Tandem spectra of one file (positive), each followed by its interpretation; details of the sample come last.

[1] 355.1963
strong (>30%): 117.0546 [C5H9O3+]
medium (5-30%): 89.0596 [C4H9O2+] 133.0860 [C6H13O3+] 59.0490 [C3H7O+] 87.0440 [C4H7O2+]
weak (<5%): 161.0808 355.2012 103.0387 118.0575 107.0702
Result: [M+H]+ of C15H30O9; best candidate, uncertain: COC(=O)COCCOCCOCCOCCOCCOCCO. Likely class: Carboxylic acids and derivatives. Elutes at 354 s.
Candidates for C15H30O9 [M+H]+, with the chance of each: COC(=O)COCCOCCOCCOCCOCCOCCO 0.62; other 0.38

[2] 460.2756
strong (>30%): 117.0546 [C5H9O3+] 103.0389 [C4H7O3+] 89.0596 [C4H9O2+]
medium (5-30%): 133.0860 [C6H13O3+] 87.0439 [C4H7O2+] 59.0490 [C3H7O+] 460.2733 [C19H42NO11+ precursor] 161.0809 [C7H13O4+] 103.0751 [C5H11O2+] 147.0654 [C6H11O4+]
Result: Likely COC(=O)COCCOCCOCCOCCOCCOCCOCCOCCO (C19H38O11, [M+NH4]+). Likely class: Carboxylic acids and derivatives. Elutes at 356 s.
Candidates for C19H38O11 [M+NH4]+, with the chance of each: COC(=O)COCCOCCOCCOCCOCCOCCOCCOCCO 0.71; O=C(O)CCOCCOCCOCCOCCOCCOCCOCCOCCO 0.05; other 0.24

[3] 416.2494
strong (>30%): 117.0547 [C5H9O3+]
medium (5-30%): 89.0597 [C4H9O2+] 133.0861 [C6H13O3+] 416.2484 [C17H38NO10+ precursor] 59.0490 [C3H7O+] 161.0810 [C7H13O4+] 87.0441 [C4H7O2+]
weak (<5%): 103.0387 107.0703 131.0702
Result: Likely COC(=O)COCCOCCOCCOCCOCCOCCOCCO (C17H34O10, [M+NH4]+). Likely class: Carboxylic acids and derivatives. Elutes at 361 s.
Candidates for C17H34O10 [M+NH4]+, with the chance of each: COC(=O)COCCOCCOCCOCCOCCOCCOCCO 0.70; O=C(O)CCOCCOCCOCCOCCOCCOCCOCCO 0.04; other 0.26

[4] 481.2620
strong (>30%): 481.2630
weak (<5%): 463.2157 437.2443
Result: Best ion formula, uncertain: C20H42NaO11+. A better scan would help confirm this. Elutes at 363 s.

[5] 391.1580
strong (>30%): 391.1570 [C15H28NaO10+ precursor] 333.1525 [C13H26NaO8+ (C2H2O2 lost)]
weak (<5%): 334.1557 333.1800 331.1331 373.1815 373.1357 319.1734 345.1406 149.0264
Result: Likely formula C15H28O10 ([M+Na]+, ion C15H28NaO10+). A better scan would help confirm this. Elutes at 364 s.
Candidates for C15H28O10 [M+Na]+, with the chance of each: COC(=O)COCCOCCOCCOCCOCCOCC(=O)O 0.35; other 0.65

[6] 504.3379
strong (>30%): 89.0595 [C4H9O2+] 133.0860 [C6H13O3+] 103.0389 [C4H7O3+]
medium (5-30%): 87.0438 [C4H7O2+] 138.0548 117.0548 [C5H9O3+] 122.0714 107.0705 [C4H11O3+] 144.0657 177.1122 [C8H17O4+]
Result: Likely formula C22H46O11 ([M+NH4]+, ion C22H50NO11+). Likely class: Organooxygen compounds. Elutes at 367 s.
Candidates for C22H46O11 [M+NH4]+, with the chance of each: CCOCCOCCOCCOCCOCCOCCOCCOCCOCCOCCO 0.10; OCCOCCOCCOCCOCCCCOCCOCCOCCOCCOCCO 0.07; other 0.83

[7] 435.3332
strong (>30%): 322.2494 [C18H32N3O2+] 209.1652 [C12H21N2O+] 114.0914 [C6H12NO+] 435.3336 [C24H43N4O3+ precursor] 226.1918 [C12H24N3O+]
medium (5-30%): 323.2532 339.2761 [C18H35N4O2+ (C6H8O lost)] 210.1686 208.1811 [C12H22N3+] 113.1075 [C6H13N2+]
Result: Best ion formula, uncertain: C24H43N4O3+. Elutes at 369 s.

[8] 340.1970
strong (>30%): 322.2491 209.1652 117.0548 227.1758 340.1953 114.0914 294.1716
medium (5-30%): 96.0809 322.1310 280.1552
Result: Small ions: 117.0548 C5H9O3+, 114.0914 C6H12NO+, 96.0809 C6H10N+. Elutes at 371 s.

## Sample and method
Source given for the study: environmental samples
Mass spectrometer: Q Exactive
Preparation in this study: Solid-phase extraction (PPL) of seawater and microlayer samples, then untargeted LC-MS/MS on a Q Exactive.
Setting: seaspray mesocosm
Extract: solid-phase extraction (PPL)
Material: total organic matter
Title: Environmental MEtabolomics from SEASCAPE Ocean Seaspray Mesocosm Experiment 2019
